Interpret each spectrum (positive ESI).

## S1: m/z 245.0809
• 131.0489  32 "C9H7O+"
• 132.0565  15 "C9H8O+•"
• 159.0449  8 "C10H7O2+ (C4H6O2 lost)"
• 175.0380  46 "C10H7O3+ (C4H6O lost)"
• 176.0435  12
• 186.0700  9
• 187.0392  9 "C11H7O3+ (C3H6O lost)"
• 189.0556  100
• 190.0582  22
• 191.0615  10
• 203.0699  77 "C12H11O3+ (C2H2O lost)"
• 204.0737  13
• 227.0708  19 "C14H11O3+ (H2O lost)"
• 229.0844  14
What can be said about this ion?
The ion is C14H13O4+. Possibly formed in the source. tR 3.5 min.

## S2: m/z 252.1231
• 87.0798  3
• 95.0491  3
• 105.0343  2
• 121.0288  29 "C7H5O2+"
• 123.1157  2
• 133.0264  2
• 148.0377  5
• 166.0504  100 "C8H8NO3+ (C5H10O lost)"
• 167.0518  12
• 195.0647  2
• 212.0744  2
• 233.1153  2
• 235.1693  2
• 252.1244  13 "C13H18NO4+ (precursor)"
Best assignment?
C13H18NO4+; most likely C13H17NO4 as [M+H]+. No structure assigned. This scan alone may not settle the call. tR 3.5 min.

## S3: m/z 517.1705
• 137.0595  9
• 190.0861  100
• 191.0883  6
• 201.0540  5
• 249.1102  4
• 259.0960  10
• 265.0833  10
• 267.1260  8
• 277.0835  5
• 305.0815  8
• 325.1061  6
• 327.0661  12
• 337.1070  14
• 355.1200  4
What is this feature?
The ion is C26H29O11+. This scan alone may not settle the call. Some main peaks are unassigned, so the spectrum may be mixed. tR 3.5 min.

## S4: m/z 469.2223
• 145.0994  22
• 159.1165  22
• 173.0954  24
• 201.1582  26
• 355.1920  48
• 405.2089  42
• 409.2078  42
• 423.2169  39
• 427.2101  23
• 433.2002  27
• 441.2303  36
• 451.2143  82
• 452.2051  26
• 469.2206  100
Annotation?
Best ion formula, uncertain: C27H33O7+. tR 3.7 min.

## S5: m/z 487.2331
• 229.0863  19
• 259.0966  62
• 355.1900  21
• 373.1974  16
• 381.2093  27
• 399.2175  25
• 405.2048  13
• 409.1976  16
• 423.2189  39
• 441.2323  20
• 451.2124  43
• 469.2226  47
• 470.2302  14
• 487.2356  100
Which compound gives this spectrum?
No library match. No formula scored well. Mass differences fit H2O to 469.2226, 2 H2O to 451.2124, C5H8O4 to 355.1900. tR 3.7 min.

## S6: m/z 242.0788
• 128.0625  6 "C10H8+•"
• 131.0491  9 "C9H7O+"
• 143.0845  5 "C11H11+ (CH2NNaO3 lost)"
• 175.0366  5 "C8H8NaO3+ (C4H5N lost)"
• 187.0393  11 "C11H7O3+ (CH6NNa lost)"
• 189.0541  13 "C11H9O3+ (CH4NNa lost)"
• 191.0340  13
• 199.0761  6
• 201.0578  5
• 203.0366  10
• 203.0710  21 "C12H11O3+ (H2NNa lost)"
• 227.0599  10
• 230.0589  6
• 242.0785  100 "C12H13NNaO3+ (precursor)"
Best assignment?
Best ion formula, uncertain: C12H13NNaO3+. This ion alone may not settle the call. tR 3.8 min.

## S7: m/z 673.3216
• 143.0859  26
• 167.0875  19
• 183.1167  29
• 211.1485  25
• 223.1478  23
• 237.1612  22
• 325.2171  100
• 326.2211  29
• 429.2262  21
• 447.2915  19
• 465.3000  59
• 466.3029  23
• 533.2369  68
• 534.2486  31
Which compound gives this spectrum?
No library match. No formula scored well. By mass alone: 143.0859 C11H11+. tR 3.9 min.

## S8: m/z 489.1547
• 175.0400  4
• 187.0371  4
• 203.0703  23 "C12H11O3+"
• 203.1792  4
• 212.0464  7
• 227.0678  9
• 229.0879  6
• 242.0783  18 "C11H14O6+•"
• 243.1015  7 "C15H15O3+"
• 245.0818  100 "C14H13O4+"
• 246.0846  22
• 259.0972  16 "C15H15O4+"
• 267.0621  35
• 268.0691  7
Best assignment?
Best ion formula, uncertain: C28H25O8+. tR 3.8 min.

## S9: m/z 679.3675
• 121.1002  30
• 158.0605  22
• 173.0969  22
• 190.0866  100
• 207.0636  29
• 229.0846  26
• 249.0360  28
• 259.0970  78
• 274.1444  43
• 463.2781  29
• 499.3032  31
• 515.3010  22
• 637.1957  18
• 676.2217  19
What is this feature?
The ion is C36H55O12+. This scan alone may not settle the call. tR 3.5 min.

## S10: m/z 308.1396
• 92.0493  2
• 120.0442  100 "C7H6NO+"
• 121.0489  5
• 163.0874  8 "C9H11N2O+"
• 164.0927  1
• 171.0930  5
• 189.1025  6 "C11H13N2O+"
• 191.0823  22 "C10H11N2O2+"
• 192.0863  3
• 231.1067  2
• 242.1248  1
• 267.0676  2
• 290.1314  2
• 308.1402  12 "C18H18N3O2+ (precursor)"
Which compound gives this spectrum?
C18H18N3O2+; most likely C18H17N3O2 as [M+H]+. No structure assigned. tR 3.8 min.

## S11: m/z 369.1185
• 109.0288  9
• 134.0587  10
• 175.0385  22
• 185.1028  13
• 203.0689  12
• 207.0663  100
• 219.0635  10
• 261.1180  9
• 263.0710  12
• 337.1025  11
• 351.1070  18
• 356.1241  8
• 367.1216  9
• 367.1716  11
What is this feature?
The ion is C17H21O9+. This scan alone may not settle the call. tR 3.9 min.

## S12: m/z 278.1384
• 131.0483  7 "C9H7O+"
• 141.0719  7
• 159.0459  6
• 187.0394  10
• 189.0555  26
• 190.0597  7
• 192.0644  17 "C10H10NO3+ (C5H10O lost)"
• 201.0531  6
• 201.0941  6
• 205.0495  14 "C11H9O4+ (C4H11N lost)"
• 219.1033  6
• 219.1743  9
• 243.1016  100 "C15H15O3+ (H2O + NH3 lost)"
• 244.1044  24
Best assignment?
Best ion formula, uncertain: C15H20NO4+. This ion alone may not settle the call. tR 3.9 min.

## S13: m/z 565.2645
• 167.0709  88 "C9H11O3+"
• 207.0657  32 "C11H11O4+"
• 221.1183  22
• 427.2103  37 "C25H31O6+"
• 441.2248  64 "C26H33O6+"
• 445.2152  36
• 451.2114  21 "C27H31O6+"
• 459.2373  100 "C26H35O7+"
• 460.2381  24
• 469.2198  24 "C27H33O7+ (C2H8O4 lost)"
• 487.2340  56 "C27H35O8+ (C2H6O3 lost)"
• 488.2434  22
• 505.2440  23 "C27H37O9+ (C2H4O2 lost)"
• 565.2698  25 "C29H41O11+ (precursor)"
What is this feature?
Best ion formula, uncertain: C29H41O11+. tR 3.6 min.

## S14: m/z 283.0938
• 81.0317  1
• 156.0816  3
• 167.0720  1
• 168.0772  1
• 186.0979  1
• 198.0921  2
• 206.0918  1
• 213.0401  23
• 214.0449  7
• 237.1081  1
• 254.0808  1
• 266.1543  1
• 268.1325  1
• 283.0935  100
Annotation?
The ion is C15H16NaO4+. This ion alone may not settle the call. tR 3.9 min.

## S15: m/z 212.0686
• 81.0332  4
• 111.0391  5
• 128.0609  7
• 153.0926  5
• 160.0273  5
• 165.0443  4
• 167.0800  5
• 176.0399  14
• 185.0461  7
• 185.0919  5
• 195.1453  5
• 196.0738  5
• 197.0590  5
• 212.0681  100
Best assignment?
The ion is C11H11NNaO2+. This ion alone may not settle the call. tR 3.5 min.

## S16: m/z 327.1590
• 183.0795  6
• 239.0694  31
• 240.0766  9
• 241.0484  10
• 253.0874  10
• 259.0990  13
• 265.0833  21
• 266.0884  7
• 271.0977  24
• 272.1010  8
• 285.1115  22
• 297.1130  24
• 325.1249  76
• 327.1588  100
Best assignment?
The ion is C20H23O4+. This scan alone may not settle the call. tR 3.5 min.

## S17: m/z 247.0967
• 131.0494  37 "C9H7O+"
• 132.0531  4
• 148.0471  1
• 159.0455  4
• 161.0600  3
• 177.0540  3
• 187.0434  1
• 189.0549  100 "C11H9O3+ (C3H6O lost)"
• 190.0578  18
• 229.0862  1
• 245.1178  2
• 247.0964  45 "C14H15O4+ (precursor)"
Which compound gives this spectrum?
Tentatively 7-methoxy-8-(3-oxobutyl)chromen-2-one, COc1ccc2ccc(=O)oc2c1CCC(C)=O or a related isomer (C14H14O4, [M+H]+). Class: Coumarins and derivatives. tR 3.7 min.
Candidates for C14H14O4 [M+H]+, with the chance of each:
7-methoxy-8-(3-oxobutyl)chromen-2-one, COc1ccc2ccc(=O)oc2c1CCC(C)=O (42%)
other (58%)

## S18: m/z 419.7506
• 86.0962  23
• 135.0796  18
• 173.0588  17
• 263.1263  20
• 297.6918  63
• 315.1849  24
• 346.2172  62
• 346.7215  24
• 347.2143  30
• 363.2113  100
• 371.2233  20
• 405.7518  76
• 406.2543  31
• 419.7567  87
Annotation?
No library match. No formula scored well. By mass alone: 86.0962 C5H12N+. tR 3.9 min.

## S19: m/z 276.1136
• 121.0308  1
• 130.0661  1
• 142.0551  2
• 157.0768  17 "C10H9N2+"
• 158.0792  2
• 159.0552  6 "C9H7N2O+"
• 188.0732  1
• 202.0846  1
• 216.1233  1
• 244.0813  1
• 258.1100  6
• 261.0955  1
• 274.1402  1
• 276.1133  100 "C17H14N3O+ (precursor)"
Identity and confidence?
Best ion formula, uncertain: C17H14N3O+. tR 3.7 min.

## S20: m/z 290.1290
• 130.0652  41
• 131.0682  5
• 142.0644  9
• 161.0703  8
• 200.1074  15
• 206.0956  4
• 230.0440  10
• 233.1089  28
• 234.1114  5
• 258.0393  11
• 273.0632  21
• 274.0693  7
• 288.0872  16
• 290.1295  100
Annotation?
Best ion formula, uncertain: C18H16N3O+. This scan alone may not settle the call. tR 3.8 min.

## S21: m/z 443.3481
• 129.0713  6
• 145.0609  9 "C5H9N2O3+"
• 146.0803  12 "C6H12NO3+"
• 159.0819  4
• 249.0909  4
• 269.0774  4
• 280.2646  100 "C18H34NO+"
• 281.2686  20
• 285.1195  6
• 298.2746  37 "C18H36NO2+"
• 299.2834  7
• 386.1375  8
• 387.1420  5
• 443.3498  8 "C24H47N2O5+ (precursor)"
What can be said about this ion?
C24H47N2O5+; most likely C24H46N2O5 as [M+H]+. No structure assigned. This scan alone may not settle the call. tR 3.8 min.
Candidates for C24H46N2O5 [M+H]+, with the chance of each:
CCC1CCCC(C)CCC(OC2OC(C)C(O)C(N)C2O)C(CC)CCCNC1=O (24%)
CCC1CCCC(CC)C(=O)NCCCC(C)C(OC2OC(C)C(O)C(N)C2O)CC1 (8%)
other (68%)

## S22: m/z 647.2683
• 361.2137  8 "C23H30NaO2+"
• 376.6671  8
• 465.2268  10 "C28H33O6+"
• 481.2586  11 "C29H37O6+"
• 483.2291  8
• 497.2542  18
• 525.2467  24
• 526.2532  9 "C28H39NaO8+•"
• 543.2550  14 "C28H40NaO9+"
• 544.2586  7
• 601.2629  7 "C30H42NaO11+ (CH2O2 lost)"
• 629.2538  10 "C31H42NaO12+ (H2O lost)"
• 630.2506  8
• 647.2682  100 "C31H44NaO13+ (precursor)"
What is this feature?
Best ion formula, uncertain: C31H44NaO13+. tR 3.6 min.

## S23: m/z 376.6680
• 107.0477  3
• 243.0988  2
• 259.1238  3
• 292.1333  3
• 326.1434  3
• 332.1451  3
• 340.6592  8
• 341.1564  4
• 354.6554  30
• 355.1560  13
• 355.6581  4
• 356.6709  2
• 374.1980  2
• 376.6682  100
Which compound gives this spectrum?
Reads as inorganic or metal-containing ion. This scan alone may not settle the call. tR 3.6 min.

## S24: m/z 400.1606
• 116.0504  3
• 134.0600  100 "C8H8NO+"
• 135.0636  7
• 152.0721  6
• 278.1018  2
• 296.1135  20 "C14H18NO6+"
• 297.1164  3
• 400.1609  12 "C18H26NO9+ (precursor)"
Identity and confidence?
Best ion formula, uncertain: C18H26NO9+. tR 3.6 min.
Candidates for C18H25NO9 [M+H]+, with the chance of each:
CNc1ccccc1C(=O)OCC1OC(OC(C)(C)C(=O)O)C(O)C(O)C1O (in silico) (11%)
other (89%)

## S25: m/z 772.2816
• 105.0334  31 "C7H5O+"
• 169.1336  8
• 175.0397  7 "C10H7O3+"
• 207.0648  30 "C11H11O4+"
• 208.0668  3
• 224.1074  100 "C15H14NO+"
• 225.1120  15
• 242.1186  39
• 243.1227  9
• 369.1147  3
• 376.6674  6
• 714.3850  6
• 715.3851  3
• 753.3875  5
Best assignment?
Best ion formula, uncertain: C38H46NO16+. tR 3.6 min.

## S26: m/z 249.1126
• 85.0659  17
• 91.0547  8 "C7H7+"
• 121.0276  15 "C7H5O2+"
• 131.0485  18 "C9H7O+"
• 132.0518  6
• 159.0421  7
• 175.0389  12 "C10H7O3+ (C4H10O lost)"
• 189.0541  89 "C11H9O3+ (C3H8O lost)"
• 190.0613  12
• 203.0769  8
• 231.0660  8
• 231.1041  19
• 232.1073  10
• 249.1134  100 "C14H17O4+ (precursor)"
Best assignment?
C14H17O4+; most likely C14H16O4 as [M+H]+. No structure assigned. tR 3.6 min.

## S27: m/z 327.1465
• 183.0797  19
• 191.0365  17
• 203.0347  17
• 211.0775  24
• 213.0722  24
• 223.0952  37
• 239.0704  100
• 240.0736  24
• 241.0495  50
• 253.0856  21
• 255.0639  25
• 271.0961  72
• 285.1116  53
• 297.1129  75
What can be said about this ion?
Reads as metal adduct ion. tR 3.9 min.

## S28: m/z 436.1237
• 145.0627  3
• 175.0641  3
• 176.0695  2
• 190.0851  32
• 191.0905  7
• 207.0636  3
• 212.0671  16 "C10H12O5+•"
• 231.0518  6
• 245.0354  2
• 251.0707  3
• 274.0702  100 "C14H12NO5+"
• 275.0750  16
• 276.0732  2
• 436.1227  81 "C20H22NO10+ (precursor)"
Annotation?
C20H22NO10+; most likely C20H21NO10 as [M+H]+. No structure assigned. This scan alone may not settle the call. tR 3.5 min.

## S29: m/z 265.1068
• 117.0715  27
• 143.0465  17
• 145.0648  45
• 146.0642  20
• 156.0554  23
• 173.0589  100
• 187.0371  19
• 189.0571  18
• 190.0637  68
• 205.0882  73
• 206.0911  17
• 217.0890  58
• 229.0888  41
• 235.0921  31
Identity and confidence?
The ion is C14H17O5+. This scan alone may not settle the call. Some main peaks are unassigned, so the spectrum may be mixed. tR 3.5 min.

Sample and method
Species: Citrus sinensis
Acquired on: maXis 4G
Preparation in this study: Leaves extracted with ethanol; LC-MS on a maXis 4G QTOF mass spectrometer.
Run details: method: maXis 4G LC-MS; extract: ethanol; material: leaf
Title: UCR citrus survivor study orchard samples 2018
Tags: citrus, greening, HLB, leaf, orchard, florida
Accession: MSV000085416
